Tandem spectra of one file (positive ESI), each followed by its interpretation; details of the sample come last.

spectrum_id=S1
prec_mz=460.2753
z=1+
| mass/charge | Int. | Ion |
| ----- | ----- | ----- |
| 89.059 | 27 | C4H9O2+ from *CCOCCO |
| 117.054 | 100 | C5H9O3+ |
| 118.057 | 4 |  |
| 133.085 | 31 | C6H13O3+ from *CCOCCOCCO |
| 161.080 | 13 | C7H13O4+ |
| 177.112 | 7 | C8H17O4+ from *CCOCCOCCOCCO |
END
Likely COC(=O)COCCOCCOCCOCCOCCOCCOCCOCCO (C19H38O11, [M+NH4]+). Retention 4.1 min.
Possible structures for C19H38O11 [M+NH4]+ (probability): 0.74 COC(=O)COCCOCCOCCOCCOCCOCCOCCOCCO; 0.05 O=C(O)CCOCCOCCOCCOCCOCCOCCOCCOCCO; 0.21 not listed

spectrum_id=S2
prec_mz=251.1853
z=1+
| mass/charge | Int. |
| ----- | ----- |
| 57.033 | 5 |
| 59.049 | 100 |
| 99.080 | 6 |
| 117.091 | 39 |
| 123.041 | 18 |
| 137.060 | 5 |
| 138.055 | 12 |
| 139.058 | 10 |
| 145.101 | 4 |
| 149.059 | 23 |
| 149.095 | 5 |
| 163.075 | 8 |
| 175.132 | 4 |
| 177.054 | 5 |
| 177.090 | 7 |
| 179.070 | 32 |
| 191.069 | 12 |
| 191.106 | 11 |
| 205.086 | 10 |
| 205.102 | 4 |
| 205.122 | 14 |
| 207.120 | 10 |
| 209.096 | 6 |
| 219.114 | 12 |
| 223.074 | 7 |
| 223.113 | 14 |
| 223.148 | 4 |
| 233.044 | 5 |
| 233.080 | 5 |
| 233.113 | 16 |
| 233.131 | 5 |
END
[M+H]+ of C12H26O5; best candidate, uncertain: Tetrapropylene glycol, CC(O)COC(C)COC(C)COC(C)CO. Retention 4.2 min.

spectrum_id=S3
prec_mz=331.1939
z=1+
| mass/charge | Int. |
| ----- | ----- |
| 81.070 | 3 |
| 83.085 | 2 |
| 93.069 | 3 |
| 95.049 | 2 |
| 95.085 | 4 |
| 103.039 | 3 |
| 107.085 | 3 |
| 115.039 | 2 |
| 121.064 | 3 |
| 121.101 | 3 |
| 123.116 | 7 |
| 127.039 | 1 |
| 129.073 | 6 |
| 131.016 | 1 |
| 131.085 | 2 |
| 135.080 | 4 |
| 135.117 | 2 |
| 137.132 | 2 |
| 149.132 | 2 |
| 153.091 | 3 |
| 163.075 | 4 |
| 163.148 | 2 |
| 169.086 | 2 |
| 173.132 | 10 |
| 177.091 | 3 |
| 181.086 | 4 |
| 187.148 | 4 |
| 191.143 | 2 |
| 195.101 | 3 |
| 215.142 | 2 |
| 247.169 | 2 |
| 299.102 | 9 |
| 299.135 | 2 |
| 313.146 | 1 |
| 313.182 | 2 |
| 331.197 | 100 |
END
Mass differences fit H2O to 313.182. Fragments with one fitting formula: 173.132 C13H17+, 169.086 C9H13O3+, 163.148 C12H19+, 153.091 C9H13O2+, 149.132 C11H17+, 137.132 C10H17+, 135.117 C10H15+, 131.085 C10H11+, 127.039 C6H7O3+, 123.116 C9H15+, 121.101 C9H13+, 121.064 C8H9O+, 115.039 C5H7O3+, 107.085 C8H11+, 103.039 C4H7O3+, 95.085 C7H11+, 95.049 C6H7O+, 93.069 C7H9+, 83.085 C6H11+, 81.070 C6H9+. No confident formula. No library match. Retention 4.3 min.

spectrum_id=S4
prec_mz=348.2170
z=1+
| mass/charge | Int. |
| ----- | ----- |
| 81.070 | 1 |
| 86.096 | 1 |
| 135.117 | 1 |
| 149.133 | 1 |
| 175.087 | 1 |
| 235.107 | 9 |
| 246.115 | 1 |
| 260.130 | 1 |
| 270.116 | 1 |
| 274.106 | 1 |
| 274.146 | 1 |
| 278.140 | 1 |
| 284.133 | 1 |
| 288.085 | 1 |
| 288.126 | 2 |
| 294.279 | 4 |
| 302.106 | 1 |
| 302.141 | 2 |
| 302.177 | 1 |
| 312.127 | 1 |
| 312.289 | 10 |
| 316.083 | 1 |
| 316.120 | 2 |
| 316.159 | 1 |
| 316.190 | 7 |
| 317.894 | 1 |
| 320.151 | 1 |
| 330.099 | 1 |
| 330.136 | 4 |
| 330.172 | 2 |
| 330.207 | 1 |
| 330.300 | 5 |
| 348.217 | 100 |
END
Best ion formula, uncertain: C20H30NO4+. Retention 4.3 min.

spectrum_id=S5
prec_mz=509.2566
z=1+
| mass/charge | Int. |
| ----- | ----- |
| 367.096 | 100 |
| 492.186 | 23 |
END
The ion is C21H42NaO12+. This ion alone may not settle the call. Retention 4.3 min.

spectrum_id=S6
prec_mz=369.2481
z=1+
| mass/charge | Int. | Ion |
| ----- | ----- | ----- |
| 59.049 | 28 | C3H7O+ |
| 71.049 | 21 | C4H7O+ |
| 81.070 | 9 | C6H9+ |
| 83.049 | 100 | C5H7O+ |
| 85.064 | 10 | C5H9O+ |
| 87.044 | 24 | C4H7O2+ |
| 89.059 | 14 | C4H9O2+ |
| 99.044 | 13 | C5H7O2+ |
| 101.059 | 32 | C5H9O2+ |
| 117.090 | 10 | C6H13O2+ |
| 127.075 | 34 | C7H11O2+ |
| 129.091 | 21 | C7H13O2+ |
| 141.091 | 43 | C8H13O2+ |
| 151.075 | 7 | C9H11O2+ |
| 159.101 | 33 | C8H15O3+ |
| 177.112 | 13 | C8H17O4+ |
| 227.107 | 6 |  |
| 235.155 | 10 |  |
| 263.108 | 9 |  |
| 273.114 | 6 |  |
| 292.120 | 7 |  |
| 293.121 | 9 |  |
| 295.132 | 11 |  |
| 305.112 | 11 |  |
| 309.113 | 6 |  |
| 309.146 | 14 |  |
| 319.099 | 30 |  |
| 319.129 | 21 |  |
| 323.133 | 9 |  |
| 323.169 | 11 |  |
| 324.143 | 6 |  |
| 336.106 | 9 |  |
| 337.109 | 50 |  |
| 337.143 | 28 |  |
| 351.163 | 22 |  |
| 369.246 | 23 | C17H37O8+ (precursor) |
END
Best ion formula, uncertain: C17H37O8+. This spectrum alone may not be enough to confirm it. Retention 4.3 min.

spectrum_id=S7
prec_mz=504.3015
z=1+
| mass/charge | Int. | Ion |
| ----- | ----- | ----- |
| 59.049 | 6 | C3H7O+ |
| 87.044 | 12 | C4H7O2+ |
| 89.059 | 84 | C4H9O2+ from *CCOCCO |
| 99.043 | 5 | C5H7O2+ |
| 101.059 | 19 | C5H9O2+ |
| 103.075 | 6 | C5H11O2+ |
| 107.070 | 6 | C4H11O3+ |
| 116.071 | 7 |  |
| 117.054 | 100 | C5H9O3+ |
| 123.080 | 4 | C8H11O+ |
| 130.085 | 8 |  |
| 131.070 | 7 | C6H11O3+ |
| 133.086 | 75 | C6H13O3+ from *CCOCCOCCO |
| 145.085 | 14 | C7H13O3+ |
| 151.086 | 5 |  |
| 161.081 | 13 | C7H13O4+ |
| 177.112 | 15 | C8H17O4+ from *CCOCCOCCOCCO |
| 193.086 | 4 | C11H13O3+ |
| 321.144 | 7 |  |
| 331.119 | 6 |  |
| 339.154 | 10 |  |
| 347.123 | 9 |  |
| 365.133 | 22 |  |
| 442.151 | 6 |  |
| 444.171 | 8 |  |
| 458.187 | 7 |  |
| 468.167 | 5 |  |
| 472.163 | 11 |  |
| 472.206 | 10 |  |
| 486.181 | 12 |  |
| 486.208 | 14 |  |
END
Likely COC(=O)COCCOCCOCCOCCOCCOCCOCCOCCOCCO (C21H42O12, [M+NH4]+). Retention 4.4 min.
Possible structures for C21H42O12 [M+NH4]+ (probability): 0.72 COC(=O)COCCOCCOCCOCCOCCOCCOCCOCCOCCO; 0.28 not listed

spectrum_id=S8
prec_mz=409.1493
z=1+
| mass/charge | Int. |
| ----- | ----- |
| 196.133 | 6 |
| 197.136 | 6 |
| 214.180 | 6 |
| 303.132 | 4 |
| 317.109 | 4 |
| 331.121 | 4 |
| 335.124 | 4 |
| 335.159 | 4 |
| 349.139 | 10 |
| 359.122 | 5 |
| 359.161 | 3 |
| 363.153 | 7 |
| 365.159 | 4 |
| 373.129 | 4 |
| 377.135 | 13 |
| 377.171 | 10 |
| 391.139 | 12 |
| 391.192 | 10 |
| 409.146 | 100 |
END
The ion is C20H25O9+. This scan alone may not settle the call. Retention 4.4 min.

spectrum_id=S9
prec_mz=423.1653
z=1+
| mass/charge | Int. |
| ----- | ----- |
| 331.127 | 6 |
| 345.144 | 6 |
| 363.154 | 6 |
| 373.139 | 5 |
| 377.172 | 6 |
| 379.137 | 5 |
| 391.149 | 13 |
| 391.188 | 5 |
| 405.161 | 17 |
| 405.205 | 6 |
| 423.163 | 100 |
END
Best ion formula, uncertain: C21H27O9+. This scan alone may not settle the call. Retention 4.4 min.

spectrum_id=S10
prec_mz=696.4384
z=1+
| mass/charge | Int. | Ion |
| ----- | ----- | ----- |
| 87.044 | 15 | C4H7O2+ |
| 89.059 | 100 | C4H9O2+ from *CCOCCO |
| 107.070 | 5 | C4H11O3+ from *OCCOCCO |
| 131.070 | 6 | C6H11O3+ |
| 133.086 | 88 | C6H13O3+ from *CCOCCOCCO |
| 177.112 | 16 | C8H17O4+ from *CCOCCOCCOCCO |
END
Likely HO-PEG15-OH, OCCOCCOCCOCCOCCOCCOCCOCCOCCOCCOCCOCCOCCOCCOCCO (C30H62O16, [M+NH4]+). Retention 4.4 min.
Possible structures for C30H62O16 [M+NH4]+ (probability): 0.89 HO-PEG15-OH, OCCOCCOCCOCCOCCOCCOCCOCCOCCOCCOCCOCCOCCOCCOCCO; 0.11 not listed

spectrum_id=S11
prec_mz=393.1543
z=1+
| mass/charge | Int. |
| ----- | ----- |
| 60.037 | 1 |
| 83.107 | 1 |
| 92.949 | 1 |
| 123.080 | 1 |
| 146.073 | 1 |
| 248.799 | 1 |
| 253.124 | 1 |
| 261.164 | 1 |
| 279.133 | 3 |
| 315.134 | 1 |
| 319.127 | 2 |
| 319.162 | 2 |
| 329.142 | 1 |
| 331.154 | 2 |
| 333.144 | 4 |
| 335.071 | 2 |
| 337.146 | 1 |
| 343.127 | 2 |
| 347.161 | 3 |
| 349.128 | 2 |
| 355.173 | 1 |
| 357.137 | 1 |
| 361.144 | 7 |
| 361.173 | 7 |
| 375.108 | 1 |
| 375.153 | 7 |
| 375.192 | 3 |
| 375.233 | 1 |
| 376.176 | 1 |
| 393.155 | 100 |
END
The ion is C20H25O8+. This scan alone may not settle the call. Retention 4.5 min.

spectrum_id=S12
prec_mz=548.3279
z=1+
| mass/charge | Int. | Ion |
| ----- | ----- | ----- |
| 87.044 | 10 | C4H7O2+ |
| 89.059 | 30 | C4H9O2+ from *CCOCCO |
| 117.054 | 100 | C5H9O3+ |
| 133.085 | 32 | C6H13O3+ from *CCOCCOCCO |
| 161.081 | 13 | C7H13O4+ |
| 177.112 | 6 | C8H17O4+ from *CCOCCOCCOCCO |
| 530.213 | 4 |  |
END
Likely COC(=O)COCCOCCOCCOCCOCCOCCOCCOCCOCCOCCO (C23H46O13, [M+NH4]+). Retention 4.5 min.
Possible structures for C23H46O13 [M+NH4]+ (probability): 0.73 COC(=O)COCCOCCOCCOCCOCCOCCOCCOCCOCCOCCO; 0.04 O=C(O)CCOCCOCCOCCOCCOCCOCCOCCOCCOCCOCCO; 0.23 not listed

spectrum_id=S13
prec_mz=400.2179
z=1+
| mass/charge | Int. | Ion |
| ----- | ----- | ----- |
| 65.993 | 10 |  |
| 84.067 | 11 |  |
| 117.054 | 100 | C5H9O3+ |
| 149.807 | 11 |  |
| 182.834 | 11 |  |
| 186.220 | 11 |  |
| 239.976 | 11 |  |
| 336.352 | 10 |  |
| 338.021 | 16 |  |
END
C16H34NO10+; most likely C16H30O10 as [M+NH4]+. No structure assigned. This scan alone may not settle the call. Retention 4.5 min.
Possible structures for C16H30O10 [M+NH4]+ (probability): 0.42 COC(=O)COCCOCCOCCOCCOCCOCC(=O)OC; 0.03 O=C(O)CCOCCOCCOCCOCCOCCOCCC(=O)O; 0.55 not listed

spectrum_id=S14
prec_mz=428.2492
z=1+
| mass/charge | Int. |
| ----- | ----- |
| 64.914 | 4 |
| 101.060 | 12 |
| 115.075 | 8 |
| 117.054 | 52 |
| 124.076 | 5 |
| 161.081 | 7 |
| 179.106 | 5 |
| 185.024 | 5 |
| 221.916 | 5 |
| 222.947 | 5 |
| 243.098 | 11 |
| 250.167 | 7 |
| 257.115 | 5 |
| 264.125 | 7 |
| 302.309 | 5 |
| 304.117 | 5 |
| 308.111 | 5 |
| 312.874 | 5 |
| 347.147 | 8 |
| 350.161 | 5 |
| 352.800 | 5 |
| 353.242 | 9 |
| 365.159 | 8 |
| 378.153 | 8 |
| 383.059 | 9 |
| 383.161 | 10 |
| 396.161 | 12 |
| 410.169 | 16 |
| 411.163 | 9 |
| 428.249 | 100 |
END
Best ion formula, uncertain: C18H38NO10+. This scan alone may not settle the call. Retention 4.5 min.

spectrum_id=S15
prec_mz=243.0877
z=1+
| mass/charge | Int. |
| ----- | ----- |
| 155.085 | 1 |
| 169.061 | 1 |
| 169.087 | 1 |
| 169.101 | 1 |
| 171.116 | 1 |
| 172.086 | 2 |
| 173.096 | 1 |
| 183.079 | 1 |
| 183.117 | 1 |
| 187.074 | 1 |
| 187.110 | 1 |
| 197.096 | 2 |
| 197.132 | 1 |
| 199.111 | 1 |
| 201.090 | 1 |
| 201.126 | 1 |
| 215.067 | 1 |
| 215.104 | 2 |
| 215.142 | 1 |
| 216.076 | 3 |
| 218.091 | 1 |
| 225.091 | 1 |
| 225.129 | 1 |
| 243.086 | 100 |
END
The ion is C12H11N4O2+. This scan alone may not settle the call. Retention 4.6 min.

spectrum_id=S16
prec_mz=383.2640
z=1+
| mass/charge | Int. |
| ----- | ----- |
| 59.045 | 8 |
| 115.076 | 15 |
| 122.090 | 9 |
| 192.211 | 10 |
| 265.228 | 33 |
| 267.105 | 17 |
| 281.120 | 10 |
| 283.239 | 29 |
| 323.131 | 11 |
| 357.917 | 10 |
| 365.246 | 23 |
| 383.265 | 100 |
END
The ion is C18H39O8+. This scan alone may not settle the call. Retention 4.6 min.

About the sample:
Source given for the study: environmental samples
MS platform: LTQ Orbitrap Elite
Run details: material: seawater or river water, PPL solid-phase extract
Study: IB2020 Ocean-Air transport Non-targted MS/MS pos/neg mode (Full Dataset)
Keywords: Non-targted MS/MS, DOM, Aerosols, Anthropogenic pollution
